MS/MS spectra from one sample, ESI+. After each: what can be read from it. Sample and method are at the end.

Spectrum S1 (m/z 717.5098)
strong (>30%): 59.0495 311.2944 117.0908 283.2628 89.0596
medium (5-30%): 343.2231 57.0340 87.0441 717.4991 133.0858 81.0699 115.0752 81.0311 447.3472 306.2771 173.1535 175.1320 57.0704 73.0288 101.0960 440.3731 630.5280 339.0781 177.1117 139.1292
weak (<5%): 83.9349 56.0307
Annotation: Ion formula probably C37H74NaO11+. Another ion of the same compound would help confirm this. Retention 8.9 min.
Peaks:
- 57.0340: C3H5O+
- 57.0704: C4H9+
- 59.0495: C3H7O+
- 73.0288: C3H5O2+
- 81.0311: C3H6NaO+
- 81.0699: C6H9+
- 87.0441: C4H7O2+
- 101.0960: C6H13O+
- 115.0752: C6H11O2+
- 117.0908: C6H13O2+
- 173.1535: C10H21O2+
- 175.1320: C9H19O3+
- 283.2628: C18H35O2+
- 311.2944: C20H39O2+

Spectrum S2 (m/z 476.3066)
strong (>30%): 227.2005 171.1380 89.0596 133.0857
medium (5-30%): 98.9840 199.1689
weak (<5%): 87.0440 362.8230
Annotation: Likely decaethylene glycol, OCCOCCOCCOCCOCCOCCOCCOCCOCCOCCO (C20H42O11, [M+NH4]+). Retention 8.8 min.
Structure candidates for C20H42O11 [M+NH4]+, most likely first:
- decaethylene glycol, OCCOCCOCCOCCOCCOCCOCCOCCOCCOCCO 0.78
- other 0.22
Peaks:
- 87.0440: C4H7O2+
- 89.0596: C4H9O2+ (*CCOCCO)
- 171.1380: C10H19O2+
- 199.1689: C12H23O2+
- 227.2005: C14H27O2+

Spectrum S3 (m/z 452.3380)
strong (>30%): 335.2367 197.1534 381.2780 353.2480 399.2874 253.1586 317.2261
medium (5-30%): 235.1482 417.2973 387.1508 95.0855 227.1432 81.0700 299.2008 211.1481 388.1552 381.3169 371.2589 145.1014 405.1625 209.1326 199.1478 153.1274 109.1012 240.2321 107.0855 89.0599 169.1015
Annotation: Ion formula probably C26H46NO5+. A better scan would help confirm this. Retention 5.6 min.
Structure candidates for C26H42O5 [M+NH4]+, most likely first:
- CC(=O)OC1CC2CC(O)CCC2(C)C2CCC3(C)C(C(C)CCC(=O)O)CCC3C12 0.07
- CC(=O)OC1CCC2(C)C(CCC3C2CC(O)C2(C)C(C(C)CCC(=O)O)CCC32)C1 0.06
- CC(=O)OC1CCC2(C)C(C1)CC(O)C1C2CCC2(C)C(C(C)CCC(=O)O)CCC12 0.06
- CC(=O)OC1CC2C(CCC3CC(O)CCC32C)C2CCC(C(C)CCC(=O)O)C12C 0.03
- other 0.78
Peaks:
- 81.0700: C6H9+
- 95.0855: C7H11+
- 107.0855: C8H11+
- 109.1012: C8H13+
- 145.1014: C11H13+
- 153.1274: C10H17O+
- 169.1015: C13H13+
- 197.1534: C12H21O2+
- 199.1478: C15H19+
- 209.1326: C16H17+
- 211.1481: C16H19+
- 227.1432: C16H19O+
- 235.1482: C18H19+
- 240.2321: C15H30NO+
- 335.2367: C24H31O+ (C2H15NO4 lost)
- 353.2480: C24H33O2+ (C2H13NO3 lost)
- 371.2589: C24H35O3+ (C2H11NO2 lost)
- 381.2780: C26H37O2+ (H9NO3 lost)

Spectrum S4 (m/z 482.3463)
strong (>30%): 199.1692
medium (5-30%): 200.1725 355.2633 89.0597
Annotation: C27H48NO6+; most likely C27H44O6 as [M+NH4]+. No structure assigned. Class: Steroids and steroid derivatives. A better scan would help confirm this. Retention 5.9 min.
Structure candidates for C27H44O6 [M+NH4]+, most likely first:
- CCC(=O)OC1CCC2(C)C(C1)CC(O)C1C2CC(O)C2(C)C(C(C)CCC(=O)O)CCC12 (in silico) 0.12
- CC(CCC(=O)O)C1CCC2C3C(O)CC4CC(OCC5CO5)CCC4(C)C3CC(O)C12C 0.03
- other 0.85
Peaks:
- 199.1692: C12H23O2+
- 355.2633: C24H35O2+ (C3H13NO4 lost)

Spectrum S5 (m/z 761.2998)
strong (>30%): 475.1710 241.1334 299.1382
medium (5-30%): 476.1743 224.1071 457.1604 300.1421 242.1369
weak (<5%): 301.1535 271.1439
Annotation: C39H45N4O12+; most likely C39H44N4O12 as [M+H]+. No structure assigned. Class: Tetrapyrroles and derivatives. Retention 5.2 min.
Structure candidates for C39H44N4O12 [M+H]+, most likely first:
- Bilirubin glucuronide, C=CC1=C(C)C(=Cc2[nH]c(Cc3[nH]c(C=C4NC(=O)C(C)=C4C=C)c(C)c3CCC(=O)O)c(CCC(=O)OC3OC(C(=O)O)C(O)C(O)C3O)c2C)NC1=O 0.25
- mono(glucosyluronic acid)bilirubin, C=CC1=C(C)C(=Cc2[nH]c(Cc3[nH]c(C=C4NC(=O)C(C)=C4C=C)c(C)c3CCC(=O)OC3OC(C(=O)O)C(O)C(O)C3O)c(CCC(=O)O)c2C)NC1=O 0.21
- C=CC1=C(C)C(=Cc2[nH]c(Cc3[nH]c(C=C4NC(=O)C(C)=C4C=C)c(C)c3CCC(=O)O)c(CCC(=O)OC3C(O)OC(C(=O)O)C(O)C3O)c2C)NC1=O 0.06
- other 0.48
Peaks:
- 224.1071: C15H14NO+
- 241.1334: C15H17N2O+
- 271.1439: C16H19N2O2+
- 299.1382: C17H19N2O3+
- 301.1535: C17H21N2O3+
- 457.1604: C23H25N2O8+
- 475.1710: C23H27N2O9+

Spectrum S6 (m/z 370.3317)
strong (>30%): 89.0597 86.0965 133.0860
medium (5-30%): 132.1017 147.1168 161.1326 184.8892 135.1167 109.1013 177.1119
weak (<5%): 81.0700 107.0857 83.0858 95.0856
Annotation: [M+H]+ of C22H43NO3; probably Leu-C16:0, CCCCCCCCCCCCCCCC(=O)NC(CC(C)C)C(=O)O or a near isomer. Class: Carboxylic acids and derivatives. Retention 8.0 min.
Structure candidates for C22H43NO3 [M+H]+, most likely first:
- Leu-C16:0, CCCCCCCCCCCCCCCC(=O)NC(CC(C)C)C(=O)O 0.37
- N-Palmitoyl isoleucine, CCCCCCCCCCCCCCCC(=O)NC(C(=O)O)C(C)CC 0.09
- other 0.54
Peaks:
- 81.0700: C6H9+
- 83.0858: C6H11+
- 86.0965: C5H12N+
- 95.0856: C7H11+
- 107.0857: C8H11+
- 109.1013: C8H13+
- 132.1017: C6H14NO2+
- 135.1167: C10H15+
- 147.1168: C11H15+
- 161.1326: C12H17+

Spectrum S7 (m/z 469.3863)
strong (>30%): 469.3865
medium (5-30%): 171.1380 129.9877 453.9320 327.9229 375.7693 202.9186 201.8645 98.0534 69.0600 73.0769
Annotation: The ion is C26H54NaO5+. Another ion of the same compound would help confirm this. Retention 9.0 min.

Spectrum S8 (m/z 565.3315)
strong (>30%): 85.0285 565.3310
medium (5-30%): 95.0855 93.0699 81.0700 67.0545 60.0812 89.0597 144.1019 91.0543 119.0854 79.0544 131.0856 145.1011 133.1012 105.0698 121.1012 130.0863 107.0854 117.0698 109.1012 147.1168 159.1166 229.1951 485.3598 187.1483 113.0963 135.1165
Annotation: Ion formula probably C26H49N2O11+. Another ion of the same compound would help confirm this. Retention 5.5 min.
Peaks:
- 60.0812: C3H10N+
- 67.0545: C5H7+
- 79.0544: C6H7+
- 81.0700: C6H9+
- 85.0285: C4H5O2+
- 89.0597: C4H9O2+
- 91.0543: C7H7+
- 93.0699: C7H9+
- 95.0855: C7H11+
- 105.0698: C8H9+
- 107.0854: C8H11+
- 109.1012: C8H13+
- 113.0963: C7H13O+
- 117.0698: C9H9+
- 119.0854: C9H11+
- 121.1012: C9H13+
- 130.0863: C6H12NO2+
- 131.0856: C10H11+
- 135.1165: C10H15+
- 144.1019: C7H14NO2+
- 145.1011: C11H13+
- 147.1168: C11H15+
- 159.1166: C12H15+
- 187.1483: C14H19+
- 229.1951: C17H25+
- 565.3310: C26H49N2O11+ precursor

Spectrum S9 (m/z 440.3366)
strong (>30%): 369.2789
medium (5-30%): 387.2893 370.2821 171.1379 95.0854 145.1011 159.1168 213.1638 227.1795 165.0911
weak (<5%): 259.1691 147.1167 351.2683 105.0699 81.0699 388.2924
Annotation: [M+NH4]+ of C25H42O5; probably Cholic Acid, Methyl Ester, COC(=O)CCC(C)C1CCC2C3C(O)CC4CC(O)CCC4(C)C3CC(O)C12C or a near isomer. Class: Steroids and steroid derivatives. Retention 5.2 min.
Structure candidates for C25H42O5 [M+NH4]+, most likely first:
- Cholic Acid, Methyl Ester, COC(=O)CCC(C)C1CCC2C3C(O)CC4CC(O)CCC4(C)C3CC(O)C12C 0.27
- CC(CC(C)C1CCC2C3C(O)CC4CC(O)CCC4(C)C3CC(O)C12C)C(=O)O 0.06
- COC(=O)CCC(C)C1CC(O)C2C3C(O)CC4CC(O)CCC4(C)C3CCC12C 0.03
- other 0.64
Peaks:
- 81.0699: C6H9+
- 95.0854: C7H11+
- 105.0699: C8H9+
- 145.1011: C11H13+
- 147.1167: C11H15+
- 159.1168: C12H15+
- 165.0911: C10H13O2+
- 171.1379: C10H19O2+
- 213.1638: C16H21+
- 227.1795: C17H23+
- 351.2683: C25H35O+ (H11NO4 lost)
- 369.2789: C25H37O2+ (H9NO3 lost)
- 387.2893: C25H39O3+ (2 H2O + NH3 lost)

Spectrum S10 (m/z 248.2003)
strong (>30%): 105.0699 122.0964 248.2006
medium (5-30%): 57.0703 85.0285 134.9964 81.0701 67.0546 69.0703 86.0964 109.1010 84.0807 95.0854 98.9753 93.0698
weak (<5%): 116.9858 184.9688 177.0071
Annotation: Tentatively N-(2-phenylethyl)octanamide, CCCCCCCC(=O)NCCc1ccccc1 (C16H25NO, [M+H]+). Class: Fatty Acyls. Retention 5.8 min.
Structure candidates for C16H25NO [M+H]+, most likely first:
- N-(2-phenylethyl)octanamide, CCCCCCCC(=O)NCCc1ccccc1 0.54
- other 0.46
Peaks:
- 57.0703: C4H9+ (C12H17NO lost)
- 67.0546: C5H7+ (C11H19NO lost)
- 69.0703: C5H9+ (C11H17NO lost)
- 81.0701: C6H9+ (C10H17NO lost)
- 84.0807: C5H10N+ (C11H16O lost)
- 86.0964: C5H12N+ (C11H14O lost)
- 93.0698: C7H9+ (C9H17NO lost)
- 95.0854: C7H11+ (C9H15NO lost)
- 105.0699: C8H9+ (C8H17NO lost)
- 109.1010: C8H13+ (C8H13NO lost)
- 122.0964: C8H12N+ (C8H14O lost)
- 248.2006: C16H26NO+ precursor

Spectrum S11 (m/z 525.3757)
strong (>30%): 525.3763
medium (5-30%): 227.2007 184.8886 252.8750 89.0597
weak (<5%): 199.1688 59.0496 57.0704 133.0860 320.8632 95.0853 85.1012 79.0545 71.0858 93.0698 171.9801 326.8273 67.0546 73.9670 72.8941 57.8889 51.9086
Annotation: C28H54NaO7+; most likely C28H54O7 as [M+Na]+. No structure assigned. Another ion of the same compound would help confirm this. Retention 8.1 min.
Peaks:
- 57.0704: C4H9+
- 59.0496: C3H7O+
- 67.0546: C5H7+
- 71.0858: C5H11+
- 79.0545: C6H7+
- 85.1012: C6H13+
- 93.0698: C7H9+
- 95.0853: C7H11+
- 199.1688: C12H23O2+
- 227.2007: C14H27O2+
- 525.3763: C28H54NaO7+ precursor

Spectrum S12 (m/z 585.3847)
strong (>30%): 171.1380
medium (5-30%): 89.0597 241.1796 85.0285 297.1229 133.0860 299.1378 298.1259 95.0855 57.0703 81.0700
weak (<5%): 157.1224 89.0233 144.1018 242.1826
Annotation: Ranked ion formulas (unconfirmed): C29H53N4O8+ (score 0.78, explains 94%). If right, neutral C29H52N4O8, [M+H]+. Under C29H53N4O8+: assigned ions: 299.1378 C17H19N2O3+, 297.1229 C17H17N2O3+, 241.1796 C14H25O3+, 171.1380 C10H19O2+, 157.1224 C9H17O2+, 144.1018 C7H14NO2+, 95.0855 C7H11+, 89.0233 C3H5O3+, 85.0285 C4H5O2+, 81.0700 C6H9+, 57.0703 C4H9+. Retention 5.2 min.

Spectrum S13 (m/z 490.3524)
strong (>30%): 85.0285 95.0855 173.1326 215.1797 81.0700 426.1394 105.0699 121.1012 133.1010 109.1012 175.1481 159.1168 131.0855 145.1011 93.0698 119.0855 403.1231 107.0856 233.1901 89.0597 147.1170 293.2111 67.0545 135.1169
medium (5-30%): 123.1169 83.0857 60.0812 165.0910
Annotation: Ion formula probably C29H48NO5+. Retention 5.5 min.
Peaks:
- 60.0812: C3H10N+
- 67.0545: C5H7+
- 81.0700: C6H9+
- 83.0857: C6H11+
- 85.0285: C4H5O2+
- 93.0698: C7H9+
- 95.0855: C7H11+
- 105.0699: C8H9+
- 107.0856: C8H11+
- 109.1012: C8H13+
- 119.0855: C9H11+
- 121.1012: C9H13+
- 123.1169: C9H15+
- 131.0855: C10H11+
- 135.1169: C10H15+
- 145.1011: C11H13+
- 147.1170: C11H15+
- 159.1168: C12H15+
- 165.0910: C10H13O2+
- 173.1326: C13H17+
- 175.1481: C13H19+
- 215.1797: C16H23+
- 233.1901: C16H25O+
- 293.2111: C18H29O3+ (C11H19NO2 lost)

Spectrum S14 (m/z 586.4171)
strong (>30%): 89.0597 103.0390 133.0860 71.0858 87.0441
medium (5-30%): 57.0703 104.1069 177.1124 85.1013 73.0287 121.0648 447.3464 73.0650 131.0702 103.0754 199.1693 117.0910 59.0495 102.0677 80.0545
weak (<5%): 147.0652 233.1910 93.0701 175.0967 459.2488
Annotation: [M+NH4]+ of C28H56O11; a weak lead is CCCCCCCCCCOCCOCCOCCOCCOCCOCCOCCOCCOCC(=O)O or something close to it. Class: Carboxylic acids and derivatives. Retention 6.2 min.
Structure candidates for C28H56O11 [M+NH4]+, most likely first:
- CCCCCCCCCCOCCOCCOCCOCCOCCOCCOCCOCCOCC(=O)O 0.65
- other 0.35
Peaks:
- 57.0703: C4H9+
- 59.0495: C3H7O+
- 71.0858: C5H11+
- 73.0287: C3H5O2+
- 73.0650: C4H9O+
- 85.1013: C6H13+
- 87.0441: C4H7O2+
- 89.0597: C4H9O2+
- 93.0701: C7H9+
- 103.0390: C4H7O3+
- 103.0754: C5H11O2+
- 117.0910: C6H13O2+
- 121.0648: C8H9O+
- 131.0702: C6H11O3+
- 147.0652: C6H11O4+
- 175.0967: C8H15O4+
- 177.1124: C8H17O4+
- 199.1693: C12H23O2+

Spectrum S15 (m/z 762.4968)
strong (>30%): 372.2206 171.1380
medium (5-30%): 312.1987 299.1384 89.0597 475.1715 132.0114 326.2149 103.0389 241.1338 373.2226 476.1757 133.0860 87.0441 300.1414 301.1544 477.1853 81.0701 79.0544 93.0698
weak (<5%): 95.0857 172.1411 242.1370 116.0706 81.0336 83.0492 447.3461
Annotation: By mass alone: 171.1380 C10H19O2+, 103.0389 C4H7O3+, 93.0698 C7H9+, 89.0597 C4H9O2+, 87.0441 C4H7O2+, 81.0701 C6H9+, 79.0544 C6H7+. Often a marker: 89.0597 (polyethylene glycol unit); isomers are possible. Retention 5.3 min.

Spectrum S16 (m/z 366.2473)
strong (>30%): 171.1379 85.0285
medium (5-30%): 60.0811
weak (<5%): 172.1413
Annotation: By mass alone: 171.1379 C10H19O2+, 85.0285 C4H5O2+, 60.0811 C3H10N+. Often a marker: 85.0285 (the acylcarnitine marker); isomers are possible. Ranked ion formulas (unconfirmed): C17H36NO7+ (score 0.47, explains 92%). Retention 5.7 min.

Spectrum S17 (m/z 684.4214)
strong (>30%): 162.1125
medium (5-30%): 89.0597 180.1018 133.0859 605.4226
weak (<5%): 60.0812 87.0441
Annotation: By mass alone: 162.1125 C7H16NO3+, 89.0597 C4H9O2+. Ranked ion formulas (unconfirmed): C38H58N3O8+ (score 0.22, explains 91%). Retention 6.0 min.

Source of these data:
Organism or sample type: Homo sapiens
Mass spectrometer: Q Exactive
Study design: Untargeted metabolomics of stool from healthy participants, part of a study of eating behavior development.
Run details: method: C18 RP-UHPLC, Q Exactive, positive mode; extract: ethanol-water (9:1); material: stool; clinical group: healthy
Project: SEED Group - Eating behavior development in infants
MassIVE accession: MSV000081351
